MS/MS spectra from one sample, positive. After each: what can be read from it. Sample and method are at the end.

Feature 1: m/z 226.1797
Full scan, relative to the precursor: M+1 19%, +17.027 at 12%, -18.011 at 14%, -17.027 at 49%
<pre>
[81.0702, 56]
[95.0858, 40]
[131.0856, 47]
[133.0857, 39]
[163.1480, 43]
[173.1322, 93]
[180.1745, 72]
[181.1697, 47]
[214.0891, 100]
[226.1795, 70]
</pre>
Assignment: Composition C13H24NO2+; not identified further. Estimated probability 0.98. tR 20.6 min. Collision energy 30.
Annotated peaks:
- m/z 226.1795 C13H24NO2+ precursor
- m/z 180.1745 C12H22N+ (CH2O2 lost)
- m/z 173.1322 C13H17+ (2 H2O + NH3 lost)
- m/z 163.1480 C12H19+ (CH5NO2 lost)
- m/z 131.0856 C10H11+ (C3H13NO2 lost)
- m/z 95.0858 C7H11+ (C6H13NO2 lost)
- m/z 81.0702 C6H9+ (C7H15NO2 lost)

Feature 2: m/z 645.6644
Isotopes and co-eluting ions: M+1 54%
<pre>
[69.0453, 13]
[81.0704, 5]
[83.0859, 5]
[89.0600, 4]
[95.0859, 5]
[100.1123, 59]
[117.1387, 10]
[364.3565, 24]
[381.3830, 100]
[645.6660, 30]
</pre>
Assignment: By mass alone: 117.1387 C6H17N2+, 100.1123 C6H14N+, 69.0453 C3H5N2+. tR 20.6 min. Collision energy 30.

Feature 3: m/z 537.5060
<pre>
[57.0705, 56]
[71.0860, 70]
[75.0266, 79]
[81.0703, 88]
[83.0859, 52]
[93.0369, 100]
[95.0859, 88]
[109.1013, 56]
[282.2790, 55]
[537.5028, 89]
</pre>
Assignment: By mass alone: 109.1013 C8H13+, 95.0859 C7H11+, 83.0859 C6H11+, 81.0703 C6H9+, 71.0860 C5H11+. The spectrum may be mixed. tR 20.6 min. Collision energy 30.

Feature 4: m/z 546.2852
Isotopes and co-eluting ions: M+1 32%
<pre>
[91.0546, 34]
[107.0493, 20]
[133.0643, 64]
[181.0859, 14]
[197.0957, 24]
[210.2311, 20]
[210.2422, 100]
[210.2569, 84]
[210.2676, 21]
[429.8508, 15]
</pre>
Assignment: By mass alone: 107.0493 C7H7O+, 91.0546 C7H7+. Commonly read as 91.0546 (benzyl or tropylium), though other structures fit. tR 20.6 min. Collision energy 30.

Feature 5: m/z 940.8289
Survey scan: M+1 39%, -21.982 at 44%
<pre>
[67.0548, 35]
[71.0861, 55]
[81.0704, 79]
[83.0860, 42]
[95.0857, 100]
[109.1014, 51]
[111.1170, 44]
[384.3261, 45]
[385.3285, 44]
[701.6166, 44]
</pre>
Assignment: By mass alone: 111.1170 C8H15+, 109.1014 C8H13+, 95.0857 C7H11+, 83.0860 C6H11+, 81.0704 C6H9+, 71.0861 C5H11+. tR 20.6 min. Collision energy 30.

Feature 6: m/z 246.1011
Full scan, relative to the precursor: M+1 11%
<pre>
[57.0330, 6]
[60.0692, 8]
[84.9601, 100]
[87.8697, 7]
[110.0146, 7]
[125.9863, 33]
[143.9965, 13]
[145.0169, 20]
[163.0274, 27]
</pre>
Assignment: Reads as calcium adduct ion (CaC9H20NO4+). Estimated probability 0.51. tR 20.6 min. Collision energy 30.

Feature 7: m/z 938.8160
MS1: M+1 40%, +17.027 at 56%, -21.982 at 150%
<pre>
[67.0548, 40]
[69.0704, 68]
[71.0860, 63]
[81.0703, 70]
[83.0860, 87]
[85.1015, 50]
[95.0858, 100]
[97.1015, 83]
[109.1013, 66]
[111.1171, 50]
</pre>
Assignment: By mass alone: 111.1171 C8H15+, 109.1013 C8H13+, 97.1015 C7H13+, 95.0858 C7H11+, 85.1015 C6H13+, 83.0860 C6H11+, 81.0703 C6H9+, 71.0860 C5H11+, 69.0704 C5H9+, 67.0548 C5H7+. tR 20.6 min. Collision energy 30.

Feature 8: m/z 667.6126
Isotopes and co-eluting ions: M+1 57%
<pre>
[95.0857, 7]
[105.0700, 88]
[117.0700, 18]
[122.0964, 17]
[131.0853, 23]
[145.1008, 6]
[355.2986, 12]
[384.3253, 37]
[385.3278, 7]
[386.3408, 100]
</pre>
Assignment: By mass alone: 131.0853 C10H11+, 122.0964 C8H12N+, 117.0700 C9H9+, 105.0700 C8H9+, 95.0857 C7H11+. tR 20.6 min. Collision energy 30.

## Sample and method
MS platform: Thermo Q Exactive HF-X Orbitrap
Method: reversed phase C30, polarity switching
Run type: pooled QC
Run details: sec fraction: QC Pool; chromatography: Reversed phase; Thermo Accucore C30 (150 x 2.1 mm, 2.6 µm); sample source: Plasma VLDL Fraction; material: Blood (plasma)
Dataset: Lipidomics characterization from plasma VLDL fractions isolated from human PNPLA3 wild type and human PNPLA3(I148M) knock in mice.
